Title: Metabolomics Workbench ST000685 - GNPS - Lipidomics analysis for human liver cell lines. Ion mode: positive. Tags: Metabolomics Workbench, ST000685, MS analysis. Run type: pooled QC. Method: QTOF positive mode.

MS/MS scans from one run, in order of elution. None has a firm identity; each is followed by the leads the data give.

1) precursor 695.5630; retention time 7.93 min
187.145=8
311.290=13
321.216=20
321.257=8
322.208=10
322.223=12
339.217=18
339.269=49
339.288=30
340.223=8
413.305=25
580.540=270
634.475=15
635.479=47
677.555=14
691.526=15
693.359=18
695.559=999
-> Best ion formula, uncertain: C45H75O5+.

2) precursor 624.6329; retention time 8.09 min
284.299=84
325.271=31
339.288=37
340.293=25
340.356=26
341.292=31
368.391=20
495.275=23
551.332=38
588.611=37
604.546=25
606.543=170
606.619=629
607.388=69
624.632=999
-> C40H82NO3+; most likely C40H81NO3 as [M+H]+. No structure assigned. Class: Sphingolipids. Confidence 0.96.
Peak assignments: 325.271 C20H37O3+; 339.288 C21H39O3+; 340.356 C22H46NO+; 588.611 C40H78NO+ loss of 2 H2O; 606.619 C40H80NO2+ loss of H2O; 624.632 C40H82NO3+ (precursor)

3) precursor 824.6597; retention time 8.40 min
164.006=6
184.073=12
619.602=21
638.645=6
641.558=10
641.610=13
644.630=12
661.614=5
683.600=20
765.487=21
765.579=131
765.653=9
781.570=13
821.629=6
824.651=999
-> Tentatively the lipid PC O-38:1 (C46H92NO7P, [M+Na]+). Another ion of the same compound would help confirm this. Confidence 0.63.
Peak assignments: 638.645 C41H84NO3+ loss of C5H8NaO4P; 765.579 C43H83NaO7P+ loss of C3H9N; 824.651 C46H92NNaO7P+ (precursor)

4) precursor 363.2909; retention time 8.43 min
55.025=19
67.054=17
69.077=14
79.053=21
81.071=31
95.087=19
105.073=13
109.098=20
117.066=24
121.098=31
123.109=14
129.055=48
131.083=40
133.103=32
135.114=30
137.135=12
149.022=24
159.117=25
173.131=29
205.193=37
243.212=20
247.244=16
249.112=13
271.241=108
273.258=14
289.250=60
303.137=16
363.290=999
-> Best ion formula, uncertain: C23H39O3+. Confidence 0.82.
Peak assignments: 67.054 C5H7+; 79.053 C6H7+; 81.071 C6H9+; 95.087 C7H11+; 129.055 C6H9O3+; 159.117 C12H15+; 173.131 C13H17+ loss of C10H22O3; 205.193 C15H25+ loss of C8H14O3; 243.212 C18H27+ loss of C5H12O3; 271.241 C20H31+ loss of C3H8O3; 273.258 C20H33+ loss of C3H6O3; 289.250 C20H33O+ loss of C3H6O2; 363.290 C23H39O3+ (precursor)

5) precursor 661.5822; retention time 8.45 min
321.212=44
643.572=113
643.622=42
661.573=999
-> Best ion formula, uncertain: C42H77O5+. Another ion of the same compound would help confirm this.

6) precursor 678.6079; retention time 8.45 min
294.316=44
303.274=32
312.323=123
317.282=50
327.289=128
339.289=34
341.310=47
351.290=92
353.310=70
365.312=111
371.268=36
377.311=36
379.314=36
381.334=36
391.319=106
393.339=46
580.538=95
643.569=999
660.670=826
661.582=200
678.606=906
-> C42H80NO5+; most likely C42H76O5 as [M+NH4]+. No structure assigned. Class: Glycerolipids. Confidence 0.84.
Peak assignments: 294.316 C20H40N+; 312.323 C20H42NO+; 317.282 C22H37O+; 327.289 C20H39O3+; 351.290 C22H39O3+; 391.319 C25H43O3+; 580.538 C40H70NO+ loss of C2H10O4; 643.569 C42H75O4+ loss of H2O + NH3; 678.606 C42H80NO5+ (precursor)

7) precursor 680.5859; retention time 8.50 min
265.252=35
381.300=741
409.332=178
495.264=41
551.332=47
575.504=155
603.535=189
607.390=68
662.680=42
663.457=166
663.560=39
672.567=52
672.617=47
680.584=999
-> C41H78NO6+; most likely C41H74O6 as [M+NH4]+. No structure assigned. Class: Glycerolipids. Confidence 0.90.
Peak assignments: 265.252 C18H33O+; 381.300 C23H41O4+; 409.332 C25H45O4+; 575.504 C37H67O4+ loss of C4H11NO2; 603.535 C39H71O4+ loss of C2H7NO2; 663.560 C41H75O6+ loss of NH3; 680.584 C41H78NO6+ (precursor)

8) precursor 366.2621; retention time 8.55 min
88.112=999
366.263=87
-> Best ion formula, uncertain: C21H36NO4+. Confidence 0.85.
Peak assignments: 88.112 C5H14N+; 366.263 C21H36NO4+ (precursor)

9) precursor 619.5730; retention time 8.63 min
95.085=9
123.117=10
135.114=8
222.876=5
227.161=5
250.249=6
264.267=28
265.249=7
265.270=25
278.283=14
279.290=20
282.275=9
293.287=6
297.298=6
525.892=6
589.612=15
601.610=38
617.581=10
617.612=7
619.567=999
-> Small ions: 123.117 C9H15+, 95.085 C7H11+.

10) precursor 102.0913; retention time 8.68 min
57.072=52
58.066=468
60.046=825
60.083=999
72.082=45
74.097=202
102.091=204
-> Best ion formula, uncertain: C5H12NO+.

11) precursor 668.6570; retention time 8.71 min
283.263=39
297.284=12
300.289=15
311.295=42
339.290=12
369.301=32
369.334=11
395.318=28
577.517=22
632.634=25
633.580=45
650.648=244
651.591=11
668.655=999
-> Tentatively the lipid Cer 42:0;O3 (C42H85NO4, [M+H]+). Confidence 0.60.
Peak assignments: 283.263 C18H35O2+; 300.289 C18H38NO2+; 311.295 C20H39O2+; 339.290 C21H39O3+; 369.334 C23H45O3+; 632.634 C42H82NO2+ loss of 2 H2O; 650.648 C42H84NO3+ loss of H2O; 668.655 C42H86NO4+ (precursor)

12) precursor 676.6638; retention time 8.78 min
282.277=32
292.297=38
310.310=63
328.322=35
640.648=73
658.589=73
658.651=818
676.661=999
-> Tentatively the lipid Cer 44:2;O2 (C44H85NO3, [M+H]+). Confidence 0.94.
Peak assignments: 292.297 C20H38N+; 310.310 C20H40NO+; 328.322 C20H42NO2+; 658.651 C44H84NO2+ loss of H2O; 676.661 C44H86NO3+ (precursor)

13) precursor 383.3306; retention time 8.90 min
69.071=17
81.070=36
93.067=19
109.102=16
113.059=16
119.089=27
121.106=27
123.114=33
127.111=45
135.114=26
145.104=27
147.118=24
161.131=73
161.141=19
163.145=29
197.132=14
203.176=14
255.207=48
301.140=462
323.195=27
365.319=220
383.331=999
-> Best ion formula, uncertain: C27H43O+.

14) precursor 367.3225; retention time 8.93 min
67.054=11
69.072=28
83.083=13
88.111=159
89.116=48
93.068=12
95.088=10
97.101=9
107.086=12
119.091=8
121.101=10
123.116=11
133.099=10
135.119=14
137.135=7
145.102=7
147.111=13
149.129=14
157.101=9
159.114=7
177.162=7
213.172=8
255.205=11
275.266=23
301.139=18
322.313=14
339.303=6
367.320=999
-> Small ions: 147.111 C6H15N2O2+, 121.101 C9H13+, 107.086 C8H11+, 97.101 C7H13+, 88.111 C5H14N+.

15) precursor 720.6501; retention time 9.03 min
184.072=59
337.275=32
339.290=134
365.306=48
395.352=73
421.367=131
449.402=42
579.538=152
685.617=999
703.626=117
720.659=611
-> Formula candidates: C45H86NO5+ (score 0.75, explains 91%). Top candidate: [M+NH4]+ of C45H82O5. Assuming C45H86NO5+: main product ions: 703.626 C45H83O5+, 685.617 C45H81O4+, 579.538 C37H71O4+, 421.367 C27H49O3+, 395.352 C25H47O3+, 365.306 C23H41O3+, 339.290 C21H39O3+. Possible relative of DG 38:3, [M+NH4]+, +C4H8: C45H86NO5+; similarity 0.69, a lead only.
